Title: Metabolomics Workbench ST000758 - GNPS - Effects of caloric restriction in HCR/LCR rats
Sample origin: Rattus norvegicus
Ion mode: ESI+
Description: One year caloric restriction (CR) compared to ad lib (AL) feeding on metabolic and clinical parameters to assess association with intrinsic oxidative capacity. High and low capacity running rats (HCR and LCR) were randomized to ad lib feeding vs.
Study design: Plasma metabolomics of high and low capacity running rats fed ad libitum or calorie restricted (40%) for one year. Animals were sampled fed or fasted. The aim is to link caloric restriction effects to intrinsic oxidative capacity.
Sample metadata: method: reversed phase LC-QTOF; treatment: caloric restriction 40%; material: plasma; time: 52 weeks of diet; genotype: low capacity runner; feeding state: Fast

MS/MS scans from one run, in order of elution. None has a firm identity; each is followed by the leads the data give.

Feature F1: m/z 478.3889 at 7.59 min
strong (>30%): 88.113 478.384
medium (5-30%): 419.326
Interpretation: Small ions: 88.113 C5H14N+. Candidate ion formulas, none certain: C29H52NO4+ (70% of fragment height).

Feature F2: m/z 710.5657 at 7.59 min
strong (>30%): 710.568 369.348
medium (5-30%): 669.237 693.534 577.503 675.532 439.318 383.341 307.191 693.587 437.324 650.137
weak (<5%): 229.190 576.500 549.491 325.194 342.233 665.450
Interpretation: Tentative composition C45H76NO5+.

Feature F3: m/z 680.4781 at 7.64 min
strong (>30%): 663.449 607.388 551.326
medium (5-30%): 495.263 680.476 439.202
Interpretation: Likely Tris(2,4-di-tert-butylphenyl)phosphate, CC(C)(C)c1ccc(OP(=O)(Oc2ccc(C(C)(C)C)cc2C(C)(C)C)Oc2ccc(C(C)(C)C)cc2C(C)(C)C)c(C(C)(C)C)c1 or a close isomer (C42H63O4P, [M+NH4]+). Class: Organic phosphoric acids and derivatives. Confidence 0.78.
Structure candidates for C42H63O4P [M+NH4]+, most likely first: 0.36 Tris(2,4-di-tert-butylphenyl)phosphate, CC(C)(C)c1ccc(OP(=O)(Oc2ccc(C(C)(C)C)cc2C(C)(C)C)Oc2ccc(C(C)(C)C)cc2C(C)(C)C)c(C(C)(C)C)c1 | 0.04 tris(3,5-ditert-butylphenyl) phosphate, CC(C)(C)c1cc(OP(=O)(Oc2cc(C(C)(C)C)cc(C(C)(C)C)c2)Oc2cc(C(C)(C)C)cc(C(C)(C)C)c2)cc(C(C)(C)C)c1 | 0.60 not listed
Annotated peaks: 439.202: C26H32O4P+ | 495.263: C30H40O4P+ | 551.326: C34H48O4P+ | 607.388: C38H56O4P+ loss of C4H11N | 663.449: C42H64O4P+ loss of NH3 | 680.476: C42H67NO4P+ precursor

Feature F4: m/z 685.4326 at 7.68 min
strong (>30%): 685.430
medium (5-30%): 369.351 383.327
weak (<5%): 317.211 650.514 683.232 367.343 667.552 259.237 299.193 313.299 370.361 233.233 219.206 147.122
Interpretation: [M+Na]+ of C42H63O4P; best candidate, uncertain: Tris(2,4-di-tert-butylphenyl)phosphate, CC(C)(C)c1ccc(OP(=O)(Oc2ccc(C(C)(C)C)cc2C(C)(C)C)Oc2ccc(C(C)(C)C)cc2C(C)(C)C)c(C(C)(C)C)c1. This ion alone may not settle the call. Confidence 0.53.
Annotated peaks: 383.327: C25H44NaO+ | 685.430: C42H63NaO4P+ precursor

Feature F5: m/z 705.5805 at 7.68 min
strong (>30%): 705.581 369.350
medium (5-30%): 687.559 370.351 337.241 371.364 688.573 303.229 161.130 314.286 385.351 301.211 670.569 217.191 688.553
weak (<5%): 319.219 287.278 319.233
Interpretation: The ion is C47H77O4+. A better scan would help confirm this. Confidence 0.92.
Annotated peaks: 303.229: C20H31O2+ | 369.350: C27H45+ | 371.364: C27H47+ | 705.581: C47H77O4+ precursor

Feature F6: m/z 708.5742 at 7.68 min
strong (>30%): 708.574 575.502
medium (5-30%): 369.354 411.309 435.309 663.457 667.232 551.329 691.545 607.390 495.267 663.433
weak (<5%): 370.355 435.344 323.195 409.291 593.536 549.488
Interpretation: Likely formula C42H74O7 ([M+NH4]+, ion C42H78NO7+). Confidence 0.91.
Annotated peaks: 369.354: C27H45+ | 409.291: C24H41O5+ | 411.309: C24H43O5+ | 435.309: C26H43O5+ | 435.344: C27H47O4+ | 549.488: C35H65O4+ | 575.502: C37H67O4+ | 691.545: C42H75O7+ loss of NH3 | 708.574: C42H78NO7+ precursor

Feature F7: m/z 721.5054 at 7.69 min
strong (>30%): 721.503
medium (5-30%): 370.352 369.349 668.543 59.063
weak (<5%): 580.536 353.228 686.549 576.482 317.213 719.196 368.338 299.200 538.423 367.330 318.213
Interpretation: Tentative composition C44H70N2O4P+. This ion alone may not settle the call.

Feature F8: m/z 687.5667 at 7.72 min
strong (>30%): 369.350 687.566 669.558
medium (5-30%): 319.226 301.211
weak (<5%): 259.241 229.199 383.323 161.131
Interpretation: Likely formula C47H74O3 ([M+H]+, ion C47H75O3+). A better scan would help confirm this. Confidence 0.85.
Annotated peaks: 259.241: C19H31+ | 319.226: C20H31O3+ | 369.350: C27H45+ | 669.558: C47H73O2+ loss of H2O | 687.566: C47H75O3+ precursor

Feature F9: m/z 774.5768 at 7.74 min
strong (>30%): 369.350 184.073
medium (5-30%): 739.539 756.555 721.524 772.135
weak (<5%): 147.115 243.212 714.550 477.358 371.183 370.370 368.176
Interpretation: Tentative composition C46H81NO6P+. Confidence 0.68.
Annotated peaks: 184.073: C5H15NO4P+ | 243.212: C18H27+ | 369.350: C27H45+ | 739.539: C46H76O5P+ loss of H2O + NH3

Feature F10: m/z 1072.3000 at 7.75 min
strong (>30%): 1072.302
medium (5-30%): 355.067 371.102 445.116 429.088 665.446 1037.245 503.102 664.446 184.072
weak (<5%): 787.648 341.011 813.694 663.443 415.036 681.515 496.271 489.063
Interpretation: Likely siloxane background ion. A better scan would help confirm this. Confidence 0.93.

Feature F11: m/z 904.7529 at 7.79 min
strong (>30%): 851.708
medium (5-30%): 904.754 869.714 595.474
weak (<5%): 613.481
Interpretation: Tentative composition C55H102NO8+.
Annotated peaks: 851.708: C55H95O6+ loss of 2 H2O + NH3 | 904.754: C55H102NO8+ precursor

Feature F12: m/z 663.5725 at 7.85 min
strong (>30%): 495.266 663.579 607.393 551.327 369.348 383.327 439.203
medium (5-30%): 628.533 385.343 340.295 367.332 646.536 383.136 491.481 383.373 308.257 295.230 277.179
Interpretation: Likely formula C45H74O3 ([M+H]+, ion C45H75O3+).

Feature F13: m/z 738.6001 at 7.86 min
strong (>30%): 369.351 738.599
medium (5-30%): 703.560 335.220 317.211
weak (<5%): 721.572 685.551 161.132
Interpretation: [M+NH4]+ of C47H76O5; a weak lead is CCCCCC(O)C=CC1C(O)CC(=O)C1CC=CCCCC(=O)OC1CCC2(C)C(=CCC3C2CCC2(C)C(C(C)CCCC(C)C)CCC32)C1 or something close to it. Confidence 0.51.
Structure candidates for C47H76O5 [M+NH4]+, most likely first: 0.30 CCCCCC(O)C=CC1C(O)CC(=O)C1CC=CCCCC(=O)OC1CCC2(C)C(=CCC3C2CCC2(C)C(C(C)CCCC(C)C)CCC32)C1 | 0.70 not listed
Annotated peaks: 317.211: C20H29O3+ | 335.220: C20H31O4+ | 369.351: C27H45+ | 703.560: C47H75O4+ loss of H2O + NH3 | 738.599: C47H80NO5+ precursor

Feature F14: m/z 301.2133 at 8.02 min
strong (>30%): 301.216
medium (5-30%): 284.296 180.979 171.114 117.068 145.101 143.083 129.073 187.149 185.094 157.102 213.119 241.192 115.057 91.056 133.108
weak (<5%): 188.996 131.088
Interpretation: Tentative composition C20H29O2+.

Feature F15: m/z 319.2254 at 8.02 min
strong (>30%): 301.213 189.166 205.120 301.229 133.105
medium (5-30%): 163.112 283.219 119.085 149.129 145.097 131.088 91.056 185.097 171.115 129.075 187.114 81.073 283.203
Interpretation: Not annotated.

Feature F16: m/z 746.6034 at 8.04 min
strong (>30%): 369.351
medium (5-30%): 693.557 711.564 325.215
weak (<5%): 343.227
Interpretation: Likely the lipid CE 22:6;O2 (C49H76O4, [M+NH4]+). Confidence 0.83.
Annotated peaks: 325.215: C22H29O2+ | 369.351: C27H45+ | 693.557: C49H73O2+ loss of 2 H2O + NH3

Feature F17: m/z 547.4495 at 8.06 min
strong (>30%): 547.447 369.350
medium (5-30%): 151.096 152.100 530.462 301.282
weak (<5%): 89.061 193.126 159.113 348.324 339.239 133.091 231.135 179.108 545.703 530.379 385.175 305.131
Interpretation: Tentative composition C38H59O2+.

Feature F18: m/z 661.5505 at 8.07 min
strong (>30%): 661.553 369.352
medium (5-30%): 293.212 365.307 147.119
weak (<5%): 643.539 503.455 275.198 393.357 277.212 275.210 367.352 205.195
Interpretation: Tentative composition C45H73O3+. This ion alone may not settle the call. Confidence 0.55.
Annotated peaks: 205.195: C15H25+ | 275.198: C18H27O2+ | 293.212: C18H29O3+ | 365.307: C23H41O3+ | 369.352: C27H45+ | 661.553: C45H73O3+ precursor

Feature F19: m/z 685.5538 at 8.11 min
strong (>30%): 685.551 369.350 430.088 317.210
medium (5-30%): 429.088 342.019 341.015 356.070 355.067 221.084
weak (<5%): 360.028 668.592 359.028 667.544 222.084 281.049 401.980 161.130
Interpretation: Tentative composition C47H73O3+. This ion alone may not settle the call.

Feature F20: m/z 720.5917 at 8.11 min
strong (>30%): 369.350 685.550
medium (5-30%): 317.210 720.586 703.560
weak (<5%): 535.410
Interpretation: [M+NH4]+ of C47H74O4; best candidate, uncertain: CCCCCC(O)C=CC1C(=O)C=CC1CC=CCCCC(=O)OC1CCC2(C)C(=CCC3C2CCC2(C)C(C(C)CCCC(C)C)CCC32)C1. Confidence 0.60.
Structure candidates for C47H74O4 [M+NH4]+, most likely first: 0.60 CCCCCC(O)C=CC1C(=O)C=CC1CC=CCCCC(=O)OC1CCC2(C)C(=CCC3C2CCC2(C)C(C(C)CCCC(C)C)CCC32)C1 | 0.40 not listed
Annotated peaks: 317.210: C20H29O3+ | 369.350: C27H45+ | 535.410: C36H55O3+ | 685.550: C47H73O3+ loss of H2O + NH3 | 703.560: C47H75O4+ loss of NH3 | 720.586: C47H78NO4+ precursor

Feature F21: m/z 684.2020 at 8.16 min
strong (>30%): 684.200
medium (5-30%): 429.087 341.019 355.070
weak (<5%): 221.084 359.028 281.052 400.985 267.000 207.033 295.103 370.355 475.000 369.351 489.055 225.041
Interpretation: Likely siloxane background ion. Confidence 0.95.

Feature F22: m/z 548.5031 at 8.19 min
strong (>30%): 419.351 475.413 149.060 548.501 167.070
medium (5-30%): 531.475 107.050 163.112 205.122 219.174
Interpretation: Likely Irganox 1076, CCCCCCCCCCCCCCCCCCOC(=O)CCc1cc(C(C)(C)C)c(O)c(C(C)(C)C)c1 or a close isomer (C35H62O3, [M+NH4]+). Confidence 0.90.
Structure candidates for C35H62O3 [M+NH4]+, most likely first: 0.41 Irganox 1076, CCCCCCCCCCCCCCCCCCOC(=O)CCc1cc(C(C)(C)C)c(O)c(C(C)(C)C)c1 | 0.59 not listed
Annotated peaks: 107.050: C7H7O+ | 149.060: C9H9O2+ | 163.112: C11H15O+ | 167.070: C9H11O3+ | 205.122: C13H17O2+ | 219.174: C15H23O+ | 419.351: C27H47O3+ | 475.413: C31H55O3+ loss of C4H11N | 531.475: C35H63O3+ loss of NH3 | 548.501: C35H66NO3+ precursor

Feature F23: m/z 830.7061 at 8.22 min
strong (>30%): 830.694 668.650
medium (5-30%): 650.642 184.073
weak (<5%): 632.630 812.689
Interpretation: Tentative composition C48H96NO9+. Confidence 0.58.
Annotated peaks: 632.630: C42H82NO2+ | 650.642: C42H84NO3+ | 668.650: C42H86NO4+

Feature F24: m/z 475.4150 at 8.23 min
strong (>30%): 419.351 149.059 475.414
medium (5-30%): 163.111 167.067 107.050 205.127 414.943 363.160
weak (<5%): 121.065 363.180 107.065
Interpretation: [M+H]+ of C31H54O3; a weak lead is octadecyl 3-(3-tert-butyl-4-hydroxyphenyl)propanoate, CCCCCCCCCCCCCCCCCCOC(=O)CCc1ccc(O)c(C(C)(C)C)c1 or something close to it. Confidence 0.58.
Structure candidates for C31H54O3 [M+H]+, most likely first: 0.58 octadecyl 3-(3-tert-butyl-4-hydroxyphenyl)propanoate, CCCCCCCCCCCCCCCCCCOC(=O)CCc1ccc(O)c(C(C)(C)C)c1 | 0.06 tetradecyl 3-(3,5-ditert-butyl-4-hydroxyphenyl)propanoate, CCCCCCCCCCCCCCOC(=O)CCc1cc(C(C)(C)C)c(O)c(C(C)(C)C)c1 | 0.04 octadecan-2-yl 3-(3-tert-butyl-4-hydroxyphenyl)propanoate, CCCCCCCCCCCCCCCCC(C)OC(=O)CCc1ccc(O)c(C(C)(C)C)c1 | 0.04 octadecyl 3-(2-tert-butyl-4-hydroxyphenyl)propanoate, CCCCCCCCCCCCCCCCCCOC(=O)CCc1ccc(O)cc1C(C)(C)C | 0.28 not listed
Annotated peaks: 107.050: C7H7O+ | 121.065: C8H9O+ | 149.059: C9H9O2+ | 163.111: C11H15O+ | 419.351: C27H47O3+ loss of C4H8 | 475.414: C31H55O3+ precursor

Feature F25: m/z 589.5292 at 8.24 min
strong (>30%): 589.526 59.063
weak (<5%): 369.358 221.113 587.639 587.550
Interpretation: The ion is C37H69N2O3+. This ion alone may not settle the call.
